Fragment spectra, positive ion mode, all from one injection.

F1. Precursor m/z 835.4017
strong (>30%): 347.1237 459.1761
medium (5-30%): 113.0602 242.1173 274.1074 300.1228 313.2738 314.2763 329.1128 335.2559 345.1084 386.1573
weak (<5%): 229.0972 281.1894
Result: Ion formula probably C43H61O16+. What was isolated is the M+2 isotope of that ion. tR 416 s.

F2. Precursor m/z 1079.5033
strong (>30%): 475.1785 [C19H32NaO12+] 1035.5128 [C51H80NaO20+ loss of CO2] 1079.5040 [C52H80NaO22+ (precursor)]
medium (5-30%): 605.2391
weak (<5%): 268.8342 404.2403
Result: Ion formula probably C52H80NaO22+. tR 416 s.

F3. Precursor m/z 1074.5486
strong (>30%): 95.0496 [C6H7O+] 97.0652 [C6H9O+] 113.0600 [C6H9O2+] 273.1331 [C13H21O6+]
medium (5-30%): 85.0291 [C4H5O2+] 87.0446 [C4H7O2+] 115.0751 [C6H11O2+] 129.0549 [C6H9O3+] 131.0703 [C6H11O3+] 143.0703 [C7H11O3+] 223.0961 [C12H15O4+] 225.1123 [C12H17O4+] 241.1075 [C12H17O5+] 255.1224 [C13H19O5+]
Result: [M+NH4]+ of C52H80O22; a weak lead is COC1CC(OC2CCC3(C)C(=CCC4C(=O)C(c5ccoc5C)CCC43)C2)OC(C)C1OC1CC(O)C(OC2CC(OC)C(OC3OC(CO)C(OC4OC(CO)C(O)C(O)C4O)C(O)C3O)C(C)O2)C(C)O1 or something close to it. tR 417 s.

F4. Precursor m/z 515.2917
strong (>30%): 497.2802 [C32H37N2O3+ loss of H2O] 515.2908 [C32H39N2O4+ (precursor)]
medium (5-30%): 424.2635 [C30H34NO+ loss of C2H5NO3] 442.2737 [C30H36NO2+ loss of C2H3NO2] 469.2838 [C31H37N2O2+ loss of CH2O2]
weak (<5%): 159.0918 207.1227 214.9410 310.2170 [C21H28NO+] 368.2216 397.9282 452.9777
Result: Ion formula probably C32H39N2O4+. tR 420 s.

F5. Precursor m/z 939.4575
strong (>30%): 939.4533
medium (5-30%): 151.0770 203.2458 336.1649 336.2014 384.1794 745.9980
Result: Composition C45H72NaO19+; not identified further. This ion alone may not settle the call. tR 420 s.

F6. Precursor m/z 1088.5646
strong (>30%): 97.0653 [C6H9O+] 113.0600 [C6H9O2+] 273.1332 [C13H21O6+]
medium (5-30%): 85.0289 [C4H5O2+] 87.0447 [C4H7O2+] 95.0495 [C6H7O+] 111.0444 [C6H7O2+] 129.0546 [C6H9O3+] 131.0703 [C6H11O3+] 143.0703 [C7H11O3+] 181.0858 [C10H13O3+] 225.1119 [C12H17O4+] 241.1063 [C12H17O5+] 255.1234 [C13H19O5+]
Result: C53H86NO22+; most likely C53H82O22 as [M+NH4]+. No structure assigned. tR 422 s.

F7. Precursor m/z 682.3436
strong (>30%): 85.0289 [C4H5O2+] 113.0598 [C6H9O2+] 131.0339 [C5H7O4+] 177.0394 [C6H9O6+] 299.2005 [C20H27O2+]
medium (5-30%): 80.0853 95.0495 [C6H7O+] 107.9959 141.0539 [C7H9O3+] 159.0290 [C6H7O5+] 281.1895 [C20H25O+] 308.3056 327.1935 344.7262
Result: Ion formula probably C34H52NO13+. tR 426 s.

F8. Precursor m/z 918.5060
strong (>30%): 97.0652 [C6H9O+] 113.0600 [C6H9O2+]
medium (5-30%): 69.0342 [C4H5O+] 85.0289 [C4H5O2+] 95.0495 [C6H7O+] 127.0390 145.0498 163.0603 [C6H11O5+] 181.0862 [C10H13O3+] 225.1115 [C12H17O4+] 239.0902 257.1015 [C12H17O6+] 275.1127 [C12H19O7+] 325.1127 [C12H21O10+]
Result: C45H76NO18+; most likely C45H72O18 as [M+NH4]+. No structure assigned. tR 431 s.

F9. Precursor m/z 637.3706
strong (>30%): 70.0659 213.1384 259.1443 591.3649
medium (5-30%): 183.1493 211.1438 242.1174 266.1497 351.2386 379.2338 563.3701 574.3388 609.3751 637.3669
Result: Tentative formulas, best first: C33H53N2O10+, score 0.78. Under C33H53N2O10+: assigned ions: 609.3751 C32H53N2O9+, 591.3649 C32H51N2O8+, 574.3388 C32H48NO8+, 563.3701 C31H51N2O7+, 379.2338 C18H35O8+, 351.2386 C17H35O7+, 259.1443 C15H19N2O2+, 242.1174 C15H16NO2+, 213.1384 C14H17N2+, 211.1438 C11H19N2O2+, 183.1493 C10H19N2O+, 70.0659 C4H8N+. Neutral losses: CO to 609.3751, CH2O2 to 591.3649, C2H2O3 to 563.3701. tR 450 s.

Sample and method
Sample origin: Huernia zebrina
Mass spectrometer: Orbitrap Fusion
Material: leaf
Setting: botanical garden, adult live plants
Data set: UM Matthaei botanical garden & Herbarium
